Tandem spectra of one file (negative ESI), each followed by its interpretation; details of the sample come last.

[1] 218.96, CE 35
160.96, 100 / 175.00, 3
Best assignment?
Ion formula C8H5Cl2O3-; adduct and structure open. A better scan would help confirm this. RT 2101 s.

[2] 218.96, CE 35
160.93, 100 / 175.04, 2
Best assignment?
Ion formula probably C8H5Cl2O3-. RT 2104 s.

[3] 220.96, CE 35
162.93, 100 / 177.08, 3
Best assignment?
Ion formula C8H5Cl2O3-; adduct and structure open. The selected precursor is its M+2 isotope peak. RT 2105 s.

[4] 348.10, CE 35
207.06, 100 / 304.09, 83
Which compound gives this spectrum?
Likely Ampicillin, CC1(C)SC2C(NC(=O)C(N)c3ccccc3)C(=O)N2C1C(=O)O or a close isomer (C16H19N3O4S, [M-H]-). Estimated probability 0.81. RT 2099 s.
Chance of each structure for C16H19N3O4S [M-H]-: 0.11 Ampicillin, CC1(C)SC2C(NC(=O)C(N)c3ccccc3)C(=O)N2C1C(=O)O | 0.04 Penicillin T, CC1(C)SC2C(NC(=O)Cc3ccc(N)cc3)C(=O)N2C1C(=O)O | 0.85 none of these

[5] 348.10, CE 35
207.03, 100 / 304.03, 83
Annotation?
Likely Ampicillin, CC1(C)SC2C(NC(=O)C(N)c3ccccc3)C(=O)N2C1C(=O)O or a close isomer (C16H19N3O4S, [M-H]-). A better scan would help confirm this. Estimated probability 0.75. RT 2101 s.
Chance of each structure for C16H19N3O4S [M-H]-: 0.16 Ampicillin, CC1(C)SC2C(NC(=O)C(N)c3ccccc3)C(=O)N2C1C(=O)O | 0.03 Penicillin T, CC1(C)SC2C(NC(=O)Cc3ccc(N)cc3)C(=O)N2C1C(=O)O | 0.81 none of these

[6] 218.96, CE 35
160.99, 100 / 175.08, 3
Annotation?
Ion formula probably C8H5Cl2O3-. A better scan would help confirm this. RT 2103 s.

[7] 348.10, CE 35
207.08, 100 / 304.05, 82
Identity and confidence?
[M-H]- of C16H19N3O4S; a weak lead is Ampicillin, CC1(C)SC2C(NC(=O)C(N)c3ccccc3)C(=O)N2C1C(=O)O or something close to it. A better scan would help confirm this. Estimated probability 0.68. RT 2104 s.
Chance of each structure for C16H19N3O4S [M-H]-: 0.68 Ampicillin, CC1(C)SC2C(NC(=O)C(N)c3ccccc3)C(=O)N2C1C(=O)O | 0.03 Penicillin T, CC1(C)SC2C(NC(=O)Cc3ccc(N)cc3)C(=O)N2C1C(=O)O | 0.29 none of these

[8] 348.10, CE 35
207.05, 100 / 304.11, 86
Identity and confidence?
Likely Ampicillin, CC1(C)SC2C(NC(=O)C(N)c3ccccc3)C(=O)N2C1C(=O)O or a close isomer (C16H19N3O4S, [M-H]-). A better scan would help confirm this. Estimated probability 0.75. RT 2097 s.
Chance of each structure for C16H19N3O4S [M-H]-: 0.16 Ampicillin, CC1(C)SC2C(NC(=O)C(N)c3ccccc3)C(=O)N2C1C(=O)O | 0.03 Penicillin T, CC1(C)SC2C(NC(=O)Cc3ccc(N)cc3)C(=O)N2C1C(=O)O | 0.81 none of these

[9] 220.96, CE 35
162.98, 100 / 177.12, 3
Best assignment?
Ion formula probably C8H5Cl2O3-. The selected precursor is its M+2 isotope peak. RT 2100 s.

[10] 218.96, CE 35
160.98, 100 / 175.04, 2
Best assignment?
Ion formula probably C8H5Cl2O3-. RT 2097 s.

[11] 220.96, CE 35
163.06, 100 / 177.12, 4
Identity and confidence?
Ion formula probably C8H5Cl2O3-. The selected precursor is its M+2 isotope peak. RT 2103 s.

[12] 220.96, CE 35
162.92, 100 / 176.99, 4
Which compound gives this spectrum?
Ion formula probably C8H5Cl2O3-. The selected precursor is its M+2 isotope peak. RT 2098 s.

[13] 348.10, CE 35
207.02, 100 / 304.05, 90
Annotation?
Ion formula probably C16H18N3O4S-. A better scan would help confirm this. RT 2103 s.

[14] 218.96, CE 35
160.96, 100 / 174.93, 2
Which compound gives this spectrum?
Ion formula C8H5Cl2O3-; adduct and structure open. A better scan would help confirm this. RT 2099 s.

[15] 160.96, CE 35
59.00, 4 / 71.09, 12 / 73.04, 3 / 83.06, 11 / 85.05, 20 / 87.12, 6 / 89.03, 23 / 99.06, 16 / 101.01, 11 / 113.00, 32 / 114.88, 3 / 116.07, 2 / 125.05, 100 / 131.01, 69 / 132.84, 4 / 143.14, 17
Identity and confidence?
Ion formula probably C6H3Cl2O-. May be an in-source fragment. RT 2102 s.

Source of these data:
Listed for the study as a whole: Jatropha curcas, blank sample
Mass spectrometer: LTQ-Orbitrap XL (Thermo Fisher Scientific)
This injection: organism: Jatropha curcas; dev stage: stage 4; isolate: KDRI2022_SE15_JC0004
Dataset: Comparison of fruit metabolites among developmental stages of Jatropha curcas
